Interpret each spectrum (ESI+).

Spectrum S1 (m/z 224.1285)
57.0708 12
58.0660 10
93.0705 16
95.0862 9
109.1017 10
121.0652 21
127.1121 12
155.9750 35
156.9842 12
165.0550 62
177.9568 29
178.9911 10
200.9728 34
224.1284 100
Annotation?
Ion formula probably C12H18NO3+. Confidence 0.76. Retention time: 4.6 min.
Annotated peaks: 224.1284 precursor | 165.0550 C9H9O3+ (loss of C3H9N) | 127.1121 C8H15O+ (loss of C4H3NO2) | 121.0652 C8H9O+ (loss of C4H9NO2) | 109.1017 C8H13+ (loss of C4H5NO3) | 95.0862 C7H11+ (loss of C5H7NO3) | 93.0705 C7H9+ (loss of C5H9NO3) | 58.0660 C3H8N+ (loss of C9H10O3) | 57.0708 C4H9+ (loss of C8H9NO3)

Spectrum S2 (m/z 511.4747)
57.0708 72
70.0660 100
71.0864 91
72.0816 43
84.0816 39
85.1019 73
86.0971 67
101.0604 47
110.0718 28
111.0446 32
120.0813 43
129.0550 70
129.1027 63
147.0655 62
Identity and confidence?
Small ions: 129.1027 C6H13N2O+, 129.0550 C6H9O3+, 120.0813 C8H10N+, 111.0446 C6H7O2+, 110.0718 C5H8N3+, 101.0604 C5H9O2+, 86.0971 C5H12N+, 85.1019 C6H13+, 84.0816 C5H10N+, 72.0816 C4H10N+, 71.0864 C5H11+, 70.0660 C4H8N+. Possible markers: 120.0813 (phenylalanine immonium), 110.0718 (histidine immonium), 86.0971 (leucine or isoleucine immonium). Retention time: 2.6 min.

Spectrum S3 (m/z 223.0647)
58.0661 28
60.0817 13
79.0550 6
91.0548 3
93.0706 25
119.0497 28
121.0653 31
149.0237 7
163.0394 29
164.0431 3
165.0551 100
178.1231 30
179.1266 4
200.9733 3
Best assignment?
Small ions: 121.0653 C8H9O+, 93.0706 C7H9+, 79.0550 C6H7+. Retention time: 2.3 min.

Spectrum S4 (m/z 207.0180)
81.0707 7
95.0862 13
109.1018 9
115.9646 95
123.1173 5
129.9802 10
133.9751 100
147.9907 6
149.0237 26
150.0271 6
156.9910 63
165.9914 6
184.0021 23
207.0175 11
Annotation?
No confident match or formula. Retention time: 4.4 min.

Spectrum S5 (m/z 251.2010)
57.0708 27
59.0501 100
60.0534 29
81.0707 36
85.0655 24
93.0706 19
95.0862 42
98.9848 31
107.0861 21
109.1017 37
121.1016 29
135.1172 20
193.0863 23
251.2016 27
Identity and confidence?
Likely formula C16H26O2 ([M+H]+, ion C16H27O2+). Confidence 0.82. Retention time: 3.9 min.
Annotated peaks: 251.2016 precursor | 135.1172 C10H15+ (loss of C6H12O2) | 121.1016 C9H13+ (loss of C7H14O2) | 109.1017 C8H13+ (loss of C8H14O2) | 107.0861 C8H11+ (loss of C8H16O2) | 95.0862 C7H11+ (loss of C9H16O2) | 93.0706 C7H9+ (loss of C9H18O2) | 85.0655 C5H9O+ (loss of C11H18O) | 81.0707 C6H9+ (loss of C10H18O2) | 59.0501 C3H7O+ (loss of C13H20O) | 57.0708 C4H9+ (loss of C12H18O2)

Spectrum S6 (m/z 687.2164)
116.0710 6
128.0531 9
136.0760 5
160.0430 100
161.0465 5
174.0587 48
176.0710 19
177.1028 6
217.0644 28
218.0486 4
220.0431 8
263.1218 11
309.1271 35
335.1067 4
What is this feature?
Tentatively CC1(C)SC(C(NC(=O)Cc2ccccc2)C(=O)N2C(C(NC(=O)Cc3ccccc3)C(=O)O)SC(C)(C)C2C(=O)O)NC1C(=O)O or a related isomer (C32H38N4O9S2, [M+H]+). Confidence 0.68. Retention time: 3.4 min.
Annotated peaks: 263.1218 C14H19N2OS+ | 177.1028 C10H13N2O+ | 176.0710 C10H10NO2+ | 174.0587 C7H12NO2S+ | 160.0430 C6H10NO2S+ | 136.0760 C8H10NO+ | 128.0531 C6H10NS+ | 116.0710 C5H10NO2+
Possible structures for C32H38N4O9S2 [M+H]+ (probability): 0.68 CC1(C)SC(C(NC(=O)Cc2ccccc2)C(=O)N2C(C(NC(=O)Cc3ccccc3)C(=O)O)SC(C)(C)C2C(=O)O)NC1C(=O)O | 0.32 other

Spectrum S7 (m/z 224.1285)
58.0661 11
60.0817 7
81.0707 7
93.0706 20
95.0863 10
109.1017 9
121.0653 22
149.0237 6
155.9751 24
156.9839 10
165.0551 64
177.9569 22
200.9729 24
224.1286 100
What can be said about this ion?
Ion formula probably C12H18NO3+. Confidence 0.76. Retention time: 4.2 min.
Annotated peaks: 224.1286 precursor | 165.0551 C9H9O3+ (loss of C3H9N) | 121.0653 C8H9O+ (loss of C4H9NO2) | 109.1017 C8H13+ (loss of C4H5NO3) | 95.0863 C7H11+ (loss of C5H7NO3) | 93.0706 C7H9+ (loss of C5H9NO3) | 81.0707 C6H9+ (loss of C6H9NO3) | 60.0817 C3H10N+ (loss of C9H8O3) | 58.0661 C3H8N+ (loss of C9H10O3)

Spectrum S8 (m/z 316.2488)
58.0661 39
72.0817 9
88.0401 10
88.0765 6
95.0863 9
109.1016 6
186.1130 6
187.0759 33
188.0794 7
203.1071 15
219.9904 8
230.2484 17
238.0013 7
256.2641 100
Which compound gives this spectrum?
Ion formula probably C17H34NO4+. Confidence 0.88. Retention time: 3.7 min.
Annotated peaks: 230.2484 C14H32NO+ (loss of C3H2O3) | 186.1130 C9H16NO3+ (loss of C8H18O) | 109.1016 C8H13+ | 95.0863 C7H11+ | 88.0765 C4H10NO+ | 88.0401 C3H6NO2+ | 72.0817 C4H10N+ | 58.0661 C3H8N+

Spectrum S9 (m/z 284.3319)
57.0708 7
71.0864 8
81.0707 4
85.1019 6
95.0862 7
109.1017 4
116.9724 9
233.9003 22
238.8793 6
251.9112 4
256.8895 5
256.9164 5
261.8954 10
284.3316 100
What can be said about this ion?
Likely inorganic or metal-containing ion. This scan alone may not settle the call. Confidence 0.78. Retention time: 5.1 min.

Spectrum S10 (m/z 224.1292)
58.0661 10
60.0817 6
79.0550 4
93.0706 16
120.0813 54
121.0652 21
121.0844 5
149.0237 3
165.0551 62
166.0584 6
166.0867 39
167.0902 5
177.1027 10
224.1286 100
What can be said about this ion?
Composition C12H18NO3+; not identified further. This scan alone may not settle the call. Confidence 0.94. Retention time: 2.6 min.
Annotated peaks: 224.1286 precursor | 166.0867 C9H12NO2+ (loss of C3H6O) | 165.0551 C9H9O3+ (loss of C3H9N) | 121.0652 C8H9O+ (loss of C4H9NO2) | 120.0813 C8H10N+ (loss of C4H8O3) | 93.0706 C7H9+ (loss of C5H9NO3) | 79.0550 C6H7+ (loss of C6H11NO3) | 60.0817 C3H10N+ (loss of C9H8O3) | 58.0661 C3H8N+ (loss of C9H10O3)

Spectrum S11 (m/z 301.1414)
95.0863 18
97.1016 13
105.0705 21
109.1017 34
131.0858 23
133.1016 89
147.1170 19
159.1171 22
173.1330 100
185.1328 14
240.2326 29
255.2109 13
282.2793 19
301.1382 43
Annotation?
Ion formula probably C16H22NaO4+. Confidence 0.82. Retention time: 4.9 min.
Annotated peaks: 185.1328 C14H17+ (loss of C2H5NaO4) | 173.1330 C13H17+ (loss of C3H5NaO4) | 159.1171 C12H15+ (loss of C4H7NaO4) | 147.1170 C11H15+ (loss of C5H7NaO4) | 133.1016 C10H13+ (loss of C6H9NaO4) | 131.0858 C10H11+ (loss of C6H11NaO4) | 109.1017 C8H13+ (loss of C8H9NaO4) | 105.0705 C8H9+ (loss of C8H13NaO4) | 97.1016 C7H13+ | 95.0863 C7H11+

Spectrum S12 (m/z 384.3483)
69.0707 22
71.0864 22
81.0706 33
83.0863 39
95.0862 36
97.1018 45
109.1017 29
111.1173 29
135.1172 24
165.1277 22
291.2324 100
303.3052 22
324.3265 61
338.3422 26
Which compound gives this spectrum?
Composition C23H46NO3+; not identified further. Confidence 0.92. Retention time: 5.1 min.
Annotated peaks: 338.3422 C22H44NO+ (loss of CH2O2) | 324.3265 C21H42NO+ (loss of C2H4O2) | 303.3052 C22H39+ (loss of CH7NO3) | 165.1277 C11H17O+ | 135.1172 C10H15+ | 111.1173 C8H15+ | 109.1017 C8H13+ | 97.1018 C7H13+ | 95.0862 C7H11+ | 83.0863 C6H11+ | 81.0706 C6H9+ | 71.0864 C5H11+ | 69.0707 C5H9+

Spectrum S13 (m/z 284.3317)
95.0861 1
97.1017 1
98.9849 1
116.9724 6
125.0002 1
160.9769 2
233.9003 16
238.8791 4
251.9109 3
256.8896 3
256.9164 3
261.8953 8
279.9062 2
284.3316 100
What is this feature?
Likely inorganic or metal-containing ion. Confidence 0.80. Retention time: 4.9 min.

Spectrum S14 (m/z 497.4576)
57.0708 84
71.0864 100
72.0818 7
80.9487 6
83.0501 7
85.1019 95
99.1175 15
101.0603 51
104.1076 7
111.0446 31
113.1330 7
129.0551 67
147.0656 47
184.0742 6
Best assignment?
Small ions: 129.0551 C6H9O3+, 113.1330 C8H17+, 111.0446 C6H7O2+, 104.1076 C5H14NO+, 101.0603 C5H9O2+, 99.1175 C7H15+, 85.1019 C6H13+, 83.0501 C5H7O+, 72.0818 C4H10N+, 71.0864 C5H11+. Retention time: 3.7 min.

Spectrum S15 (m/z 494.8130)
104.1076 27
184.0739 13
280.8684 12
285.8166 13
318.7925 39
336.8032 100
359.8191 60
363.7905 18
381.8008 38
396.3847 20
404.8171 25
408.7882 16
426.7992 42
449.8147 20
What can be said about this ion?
Likely inorganic or metal-containing ion. Confidence 0.80. Retention time: 5.0 min.

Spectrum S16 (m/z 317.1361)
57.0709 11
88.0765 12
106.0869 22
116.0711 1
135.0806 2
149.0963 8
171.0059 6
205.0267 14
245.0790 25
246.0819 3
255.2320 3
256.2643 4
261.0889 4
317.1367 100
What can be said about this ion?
Ion formula probably C16H22NaO5+. Retention time: 4.1 min.

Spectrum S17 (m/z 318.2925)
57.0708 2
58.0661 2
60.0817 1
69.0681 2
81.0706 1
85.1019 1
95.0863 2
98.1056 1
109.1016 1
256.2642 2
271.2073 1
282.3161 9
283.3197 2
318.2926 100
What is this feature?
Neutral losses: HCl to 282.3161. Small ions: 109.1016 C8H13+, 95.0863 C7H11+, 85.1019 C6H13+, 81.0706 C6H9+, 60.0817 C3H10N+, 57.0708 C4H9+. Retention time: 4.4 min.

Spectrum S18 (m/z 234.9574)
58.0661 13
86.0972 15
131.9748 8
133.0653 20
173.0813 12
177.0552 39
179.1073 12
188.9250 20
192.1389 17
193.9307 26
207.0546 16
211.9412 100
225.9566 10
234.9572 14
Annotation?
Likely inorganic or metal-containing ion. This scan alone may not settle the call. Confidence 0.78. Retention time: 2.3 min.

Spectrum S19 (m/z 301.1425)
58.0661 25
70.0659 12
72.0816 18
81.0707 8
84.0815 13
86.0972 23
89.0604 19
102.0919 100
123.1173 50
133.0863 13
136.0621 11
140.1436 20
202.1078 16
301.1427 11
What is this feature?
Small ions: 140.1436 C9H18N+, 136.0621 C5H6N5+, 133.0863 C6H13O3+, 123.1173 C9H15+, 102.0919 C5H12NO+, 89.0604 C4H9O2+, 86.0972 C5H12N+, 84.0815 C5H10N+, 81.0707 C6H9+, 72.0816 C4H10N+, 70.0659 C4H8N+, 58.0661 C3H8N+. Possible markers: 89.0604 (polyethylene glycol unit), 86.0972 (leucine or isoleucine immonium). Retention time: 2.6 min.

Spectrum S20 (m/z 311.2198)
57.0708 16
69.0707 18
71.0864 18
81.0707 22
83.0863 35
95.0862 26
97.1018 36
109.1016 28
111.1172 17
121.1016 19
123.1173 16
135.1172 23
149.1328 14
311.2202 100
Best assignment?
Ion formula probably C16H32NaO4+. Confidence 0.50. Retention time: 4.9 min.
Annotated peaks: 311.2202 precursor | 149.1328 C11H17+ (loss of C5H15NaO4) | 135.1172 C10H15+ (loss of C6H17NaO4) | 123.1173 C9H15+ (loss of C7H17NaO4) | 121.1016 C9H13+ (loss of C7H19NaO4) | 111.1172 C8H15+ | 109.1016 C8H13+ | 97.1018 C7H13+ | 95.0862 C7H11+ | 83.0863 C6H11+ | 81.0707 C6H9+ | 71.0864 C5H11+ | 69.0707 C5H9+ | 57.0708 C4H9+

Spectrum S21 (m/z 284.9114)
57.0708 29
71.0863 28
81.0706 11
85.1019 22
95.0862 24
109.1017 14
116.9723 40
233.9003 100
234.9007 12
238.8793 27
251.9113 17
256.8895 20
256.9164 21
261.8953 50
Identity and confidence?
Likely inorganic or metal-containing ion. Confidence 0.80. Retention time: 5.0 min.

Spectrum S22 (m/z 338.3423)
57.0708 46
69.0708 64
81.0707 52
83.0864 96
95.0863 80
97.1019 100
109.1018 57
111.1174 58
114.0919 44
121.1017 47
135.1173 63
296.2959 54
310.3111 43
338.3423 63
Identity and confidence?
Likely formula C22H43NO ([M+H]+, ion C22H44NO+). Confidence 0.94. Retention time: 4.3 min.
Annotated peaks: 338.3423 precursor | 310.3111 C20H40NO+ (loss of C2H4) | 296.2959 C19H38NO+ (loss of C3H6) | 135.1173 C10H15+ | 121.1017 C9H13+ | 114.0919 C6H12NO+ | 111.1174 C8H15+ | 109.1018 C8H13+ | 97.1019 C7H13+ | 95.0863 C7H11+ | 83.0864 C6H11+ | 81.0707 C6H9+ | 69.0708 C5H9+ | 57.0708 C4H9+

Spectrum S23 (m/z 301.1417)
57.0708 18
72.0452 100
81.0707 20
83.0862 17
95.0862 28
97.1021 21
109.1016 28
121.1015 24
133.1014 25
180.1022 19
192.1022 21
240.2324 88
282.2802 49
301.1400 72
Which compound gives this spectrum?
Small ions: 133.1014 C10H13+, 121.1015 C9H13+, 109.1016 C8H13+, 97.1021 C7H13+, 95.0862 C7H11+, 83.0862 C6H11+, 81.0707 C6H9+, 72.0452 C3H6NO+, 57.0708 C4H9+. Retention time: 5.1 min.

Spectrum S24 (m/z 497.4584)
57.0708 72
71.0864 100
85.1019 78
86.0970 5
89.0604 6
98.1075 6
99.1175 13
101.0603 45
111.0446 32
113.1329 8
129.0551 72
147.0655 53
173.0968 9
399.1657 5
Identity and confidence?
Small ions: 129.0551 C6H9O3+, 113.1329 C8H17+, 111.0446 C6H7O2+, 101.0603 C5H9O2+, 99.1175 C7H15+, 89.0604 C4H9O2+, 86.0970 C5H12N+, 85.1019 C6H13+, 71.0864 C5H11+. Retention time: 3.3 min.

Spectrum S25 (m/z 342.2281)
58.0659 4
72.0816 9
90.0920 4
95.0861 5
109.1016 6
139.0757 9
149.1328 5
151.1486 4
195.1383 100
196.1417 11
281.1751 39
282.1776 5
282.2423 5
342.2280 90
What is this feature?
Ion formula probably C18H32NO5+. This scan alone may not settle the call. Confidence 0.76. Retention time: 3.4 min.
Annotated peaks: 342.2280 precursor | 281.1751 C16H25O4+ (loss of C2H7NO) | 195.1383 C12H19O2+ (loss of C6H13NO3) | 151.1486 C11H19+ (loss of C7H13NO5) | 149.1328 C11H17+ (loss of C7H15NO5) | 139.0757 C8H11O2+ | 109.1016 C8H13+ | 95.0861 C7H11+ | 72.0816 C4H10N+

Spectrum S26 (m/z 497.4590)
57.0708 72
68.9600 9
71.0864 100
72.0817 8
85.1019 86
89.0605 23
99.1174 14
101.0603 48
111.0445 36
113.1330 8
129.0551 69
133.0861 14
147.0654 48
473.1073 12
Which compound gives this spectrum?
Composition C31H61O4+; not identified further. This scan alone may not settle the call. Confidence 0.95. Retention time: 3.1 min.
Annotated peaks: 147.0654 C6H11O4+ | 129.0551 C6H9O3+ | 113.1330 C8H17+ | 111.0445 C6H7O2+ | 101.0603 C5H9O2+ | 99.1174 C7H15+ | 85.1019 C6H13+ | 71.0864 C5H11+ | 57.0708 C4H9+

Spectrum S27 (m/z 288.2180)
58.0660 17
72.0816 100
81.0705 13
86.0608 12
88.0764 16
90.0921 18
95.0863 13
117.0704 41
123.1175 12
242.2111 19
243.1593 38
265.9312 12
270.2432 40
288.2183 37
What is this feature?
Ion formula probably C15H30NO4+. Confidence 0.70. Retention time: 3.1 min.
Annotated peaks: 288.2183 precursor | 243.1593 C13H23O4+ (loss of C2H7N) | 123.1175 C9H15+ (loss of C6H15NO4) | 117.0704 C9H9+ (loss of C6H21NO4) | 95.0863 C7H11+ (loss of C8H19NO4) | 90.0921 C4H12NO+ (loss of C11H18O3) | 88.0764 C4H10NO+ | 86.0608 C4H8NO+ | 81.0705 C6H9+ | 72.0816 C4H10N+ | 58.0660 C3H8N+

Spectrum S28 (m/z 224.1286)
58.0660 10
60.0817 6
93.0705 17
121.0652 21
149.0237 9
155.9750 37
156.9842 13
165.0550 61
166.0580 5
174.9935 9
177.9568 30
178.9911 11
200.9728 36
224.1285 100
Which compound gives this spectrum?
Ion formula probably C12H18NO3+. Retention time: 5.0 min.

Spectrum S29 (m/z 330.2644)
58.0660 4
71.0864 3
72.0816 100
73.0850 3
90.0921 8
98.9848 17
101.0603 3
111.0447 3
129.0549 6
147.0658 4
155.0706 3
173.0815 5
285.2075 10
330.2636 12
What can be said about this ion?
Ion formula probably C18H36NO4+. Confidence 0.78. Retention time: 3.7 min.
Annotated peaks: 330.2636 precursor | 285.2075 C16H29O4+ (loss of C2H7N) | 173.0815 C8H13O4+ (loss of C10H23N) | 129.0549 C6H9O3+ | 90.0921 C4H12NO+ | 72.0816 C4H10N+

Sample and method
Source: Mus musculus
MS platform: Q Exactive Plus
Sample: material: cells; strain: Neuro-2a; treatment: acetamiprid
Data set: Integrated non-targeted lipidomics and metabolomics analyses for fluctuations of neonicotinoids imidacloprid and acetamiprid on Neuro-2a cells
